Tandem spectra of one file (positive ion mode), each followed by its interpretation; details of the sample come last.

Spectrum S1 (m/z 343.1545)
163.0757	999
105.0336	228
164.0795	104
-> Peaks explained: 163.0757 C10H11O2+, 105.0336 C7H5O+. Likely Di(propylene glycol) dibenzoate, CC(COCC(C)OC(=O)c1ccccc1)OC(=O)c1ccccc1 or a close isomer (C20H22O5, [M+H]+). Likely class: Benzene and substituted derivatives. RT 5.9 min.
Candidates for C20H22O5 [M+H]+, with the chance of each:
- Di(propylene glycol) dibenzoate, CC(COCC(C)OC(=O)c1ccccc1)OC(=O)c1ccccc1 34%
- 2-(2-benzoyloxypropoxy)propyl benzoate, CC(COC(=O)c1ccccc1)OCC(C)OC(=O)c1ccccc1 11%
- 3-(3-benzoyloxypropoxy)propyl benzoate, O=C(OCCCOCCCOC(=O)c1ccccc1)c1ccccc1 10%
- 2-(1-benzoyloxypropan-2-yloxy)propyl benzoate, CC(COC(=O)c1ccccc1)OC(C)COC(=O)c1ccccc1 9%
- none of these 36%

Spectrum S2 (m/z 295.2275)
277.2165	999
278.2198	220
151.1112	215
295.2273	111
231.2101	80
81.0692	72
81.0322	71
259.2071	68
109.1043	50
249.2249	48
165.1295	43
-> Neutral losses: H2O to 277.2165. Fragment formulas: 277.2165 C18H29O2+, 231.2101 C17H27+, 151.1112 C10H15O+. Probably FA 18:3;O, C18H30O3, as [M+H]+. RT 6.0 min.

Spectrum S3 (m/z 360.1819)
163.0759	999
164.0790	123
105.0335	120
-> Main product ions: 163.0759 C10H11O2+, 105.0335 C7H5O+. [M+NH4]+ of C20H22O5; best candidate, uncertain: Di(propylene glycol) dibenzoate, CC(COCC(C)OC(=O)c1ccccc1)OC(=O)c1ccccc1. Likely class: Benzene and substituted derivatives. RT 6.0 min.
Candidates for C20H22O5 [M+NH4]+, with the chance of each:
- Di(propylene glycol) dibenzoate, CC(COCC(C)OC(=O)c1ccccc1)OC(=O)c1ccccc1 51%
- 2-(2-benzoyloxypropoxy)propyl benzoate, CC(COC(=O)c1ccccc1)OCC(C)OC(=O)c1ccccc1 14%
- 2-(1-benzoyloxypropan-2-yloxy)propyl benzoate, CC(COC(=O)c1ccccc1)OC(C)COC(=O)c1ccccc1 6%
- 3-(3-benzoyloxypropoxy)propyl benzoate, O=C(OCCCOCCCOC(=O)c1ccccc1)c1ccccc1 4%
- none of these 25%

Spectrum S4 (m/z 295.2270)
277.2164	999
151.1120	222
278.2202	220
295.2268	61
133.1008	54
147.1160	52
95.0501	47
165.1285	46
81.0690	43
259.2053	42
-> Neutral losses: H2O to 277.2164. Main product ions: 277.2164 C18H29O2+, 151.1120 C10H15O+, 133.1008 C10H13+. Probably FA 18:3;O, C18H30O3, as [M+H]+. RT 6.0 min.

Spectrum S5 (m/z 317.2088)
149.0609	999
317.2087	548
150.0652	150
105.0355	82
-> Tentative composition C18H30NaO3+. A better scan would help confirm this. RT 6.0 min.

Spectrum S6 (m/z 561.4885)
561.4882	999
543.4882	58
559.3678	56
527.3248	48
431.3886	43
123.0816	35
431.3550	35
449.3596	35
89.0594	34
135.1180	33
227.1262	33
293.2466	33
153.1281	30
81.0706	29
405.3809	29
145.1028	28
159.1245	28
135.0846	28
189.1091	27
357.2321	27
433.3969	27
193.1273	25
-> Tentative composition C36H65O4+. A better scan would help confirm this. RT 6.0 min.

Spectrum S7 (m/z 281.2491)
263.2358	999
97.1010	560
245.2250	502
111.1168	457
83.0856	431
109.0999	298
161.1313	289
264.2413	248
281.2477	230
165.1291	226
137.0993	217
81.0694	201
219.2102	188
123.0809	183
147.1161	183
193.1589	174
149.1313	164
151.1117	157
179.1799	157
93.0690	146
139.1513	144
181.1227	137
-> The ion is C18H33O2+. A better scan would help confirm this. RT 6.0 min.

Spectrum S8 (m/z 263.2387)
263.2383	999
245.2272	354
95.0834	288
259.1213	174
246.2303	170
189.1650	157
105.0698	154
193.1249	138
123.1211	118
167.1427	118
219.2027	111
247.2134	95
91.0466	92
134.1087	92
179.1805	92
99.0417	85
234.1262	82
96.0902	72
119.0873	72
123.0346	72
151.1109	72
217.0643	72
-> Neutral losses: H2O to 245.2272. The ion is C18H31O+. A better scan would help confirm this. RT 6.0 min.

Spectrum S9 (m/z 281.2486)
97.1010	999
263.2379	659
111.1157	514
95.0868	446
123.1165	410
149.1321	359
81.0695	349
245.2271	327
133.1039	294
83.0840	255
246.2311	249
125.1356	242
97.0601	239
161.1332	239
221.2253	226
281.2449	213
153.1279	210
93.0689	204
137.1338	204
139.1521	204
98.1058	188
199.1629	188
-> Neutral losses: H2O to 263.2379, 2 H2O to 245.2271. The ion is C18H33O2+. A better scan would help confirm this. RT 6.0 min.

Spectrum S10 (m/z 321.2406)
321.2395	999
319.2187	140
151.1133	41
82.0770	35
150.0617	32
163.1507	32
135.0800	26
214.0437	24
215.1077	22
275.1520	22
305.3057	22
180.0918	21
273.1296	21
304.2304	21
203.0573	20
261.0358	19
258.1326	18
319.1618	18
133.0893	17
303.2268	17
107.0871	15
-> Tentative composition C18H34NaO3+. A better scan would help confirm this. RT 6.1 min.

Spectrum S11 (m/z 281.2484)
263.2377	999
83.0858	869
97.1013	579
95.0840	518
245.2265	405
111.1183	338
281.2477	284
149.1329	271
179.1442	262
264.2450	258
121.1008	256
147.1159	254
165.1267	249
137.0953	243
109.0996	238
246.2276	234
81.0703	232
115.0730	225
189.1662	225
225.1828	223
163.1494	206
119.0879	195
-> Neutral losses: H2O to 263.2377, 2 H2O to 245.2265. Fragment formulas: 263.2377 C18H31O+, 245.2265 C18H29+, 179.1442 C12H19O+, 149.1329 C11H17+, 97.1013 C7H13+, 83.0858 C6H11+. Likely formula C18H32O2 ([M+H]+, ion C18H33O2+). Likely class: Fatty Acyls. RT 6.1 min.

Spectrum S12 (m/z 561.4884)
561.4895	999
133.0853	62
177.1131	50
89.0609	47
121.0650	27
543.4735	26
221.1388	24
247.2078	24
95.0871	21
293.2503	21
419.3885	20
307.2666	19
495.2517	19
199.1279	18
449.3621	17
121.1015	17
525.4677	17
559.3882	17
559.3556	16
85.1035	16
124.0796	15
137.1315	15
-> Neutral losses: 2 H2O to 525.4677. Tentative composition C36H65O4+. A better scan would help confirm this. RT 6.1 min.

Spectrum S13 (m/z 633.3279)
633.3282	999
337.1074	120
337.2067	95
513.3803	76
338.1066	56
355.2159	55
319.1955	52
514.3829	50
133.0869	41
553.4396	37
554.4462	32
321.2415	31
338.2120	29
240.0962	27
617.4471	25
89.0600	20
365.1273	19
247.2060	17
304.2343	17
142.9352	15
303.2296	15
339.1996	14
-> Low-mass fragments fit 133.0869 C6H13O3+, 89.0600 C4H9O2+. No confident formula. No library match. RT 6.1 min.

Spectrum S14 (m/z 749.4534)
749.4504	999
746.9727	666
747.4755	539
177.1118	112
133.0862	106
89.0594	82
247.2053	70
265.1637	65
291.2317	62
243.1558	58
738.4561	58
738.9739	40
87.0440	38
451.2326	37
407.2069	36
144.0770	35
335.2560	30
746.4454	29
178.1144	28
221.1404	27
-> Low-mass fragments fit 133.0862 C6H13O3+, 89.0594 C4H9O2+, 87.0440 C4H7O2+. No confident formula. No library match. RT 6.1 min.

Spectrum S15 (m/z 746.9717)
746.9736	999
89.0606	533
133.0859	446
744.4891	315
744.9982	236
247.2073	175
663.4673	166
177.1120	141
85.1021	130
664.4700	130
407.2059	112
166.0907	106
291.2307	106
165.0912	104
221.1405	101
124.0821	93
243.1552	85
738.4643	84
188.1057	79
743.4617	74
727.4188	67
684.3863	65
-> Low-mass fragments fit 89.0606 C4H9O2+, 85.1021 C6H13+. No confident formula. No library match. RT 6.1 min.

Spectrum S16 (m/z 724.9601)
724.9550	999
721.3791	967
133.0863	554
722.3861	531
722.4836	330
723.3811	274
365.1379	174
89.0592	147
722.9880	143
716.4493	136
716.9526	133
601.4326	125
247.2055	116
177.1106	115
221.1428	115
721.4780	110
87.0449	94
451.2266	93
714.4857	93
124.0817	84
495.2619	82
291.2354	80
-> Low-mass fragments fit 133.0863 C6H13O3+, 89.0592 C4H9O2+, 87.0449 C4H7O2+. No confident formula. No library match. RT 6.1 min.

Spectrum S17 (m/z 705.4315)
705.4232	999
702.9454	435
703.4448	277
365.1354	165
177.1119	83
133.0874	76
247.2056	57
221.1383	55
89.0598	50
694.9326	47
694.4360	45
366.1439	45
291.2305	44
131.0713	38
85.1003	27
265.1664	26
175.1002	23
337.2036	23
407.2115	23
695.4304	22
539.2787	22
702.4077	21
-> Low-mass fragments fit 131.0713 C6H11O3+, 89.0598 C4H9O2+. No confident formula. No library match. RT 6.1 min.

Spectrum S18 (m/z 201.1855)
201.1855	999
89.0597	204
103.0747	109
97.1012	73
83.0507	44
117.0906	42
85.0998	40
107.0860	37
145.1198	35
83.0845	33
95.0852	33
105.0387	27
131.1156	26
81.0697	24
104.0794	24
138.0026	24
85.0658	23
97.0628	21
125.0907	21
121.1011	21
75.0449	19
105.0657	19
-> Likely formula C12H24O2 ([M+H]+, ion C12H25O2+). Likely class: Fatty Acyls. RT 6.1 min.

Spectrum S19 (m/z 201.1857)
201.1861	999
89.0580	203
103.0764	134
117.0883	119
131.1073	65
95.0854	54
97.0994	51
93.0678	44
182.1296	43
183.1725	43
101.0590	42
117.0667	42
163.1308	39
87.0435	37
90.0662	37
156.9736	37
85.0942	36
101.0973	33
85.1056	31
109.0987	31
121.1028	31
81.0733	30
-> Peaks explained: 131.1073 C7H15O2+, 103.0764 C5H11O2+, 101.0590 C5H9O2+, 95.0854 C7H11+. Likely formula C12H24O2 ([M+H]+, ion C12H25O2+). RT 6.2 min.

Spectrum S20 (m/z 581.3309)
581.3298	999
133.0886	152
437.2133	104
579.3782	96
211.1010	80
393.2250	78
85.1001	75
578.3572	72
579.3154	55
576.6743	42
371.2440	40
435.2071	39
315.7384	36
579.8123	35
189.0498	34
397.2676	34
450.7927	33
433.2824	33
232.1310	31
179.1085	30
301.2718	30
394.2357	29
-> Tentative composition C29H50NaO10+. This ion alone may not settle the call. RT 6.2 min.

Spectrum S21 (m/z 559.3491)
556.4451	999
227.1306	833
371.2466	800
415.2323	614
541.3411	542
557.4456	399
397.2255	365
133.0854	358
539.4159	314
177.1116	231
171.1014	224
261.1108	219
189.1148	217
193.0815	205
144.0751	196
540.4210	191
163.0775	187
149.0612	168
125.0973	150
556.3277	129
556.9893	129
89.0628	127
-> Tentative composition C29H51O10+. A better scan would help confirm this. Much of the strong signal is not assigned to this ion. RT 6.2 min.

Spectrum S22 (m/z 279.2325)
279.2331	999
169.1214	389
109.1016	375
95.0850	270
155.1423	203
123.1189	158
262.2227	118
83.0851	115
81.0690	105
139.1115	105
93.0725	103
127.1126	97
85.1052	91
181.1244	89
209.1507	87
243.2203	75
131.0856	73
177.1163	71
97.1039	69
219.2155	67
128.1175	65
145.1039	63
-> The ion is C18H31O2+. RT 6.2 min.

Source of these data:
Organism: Homo sapiens
MS platform: maXis
Study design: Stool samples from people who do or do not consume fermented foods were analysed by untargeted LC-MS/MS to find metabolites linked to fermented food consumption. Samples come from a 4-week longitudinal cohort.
Material: feces
Dataset: Danone fermentation study
MassIVE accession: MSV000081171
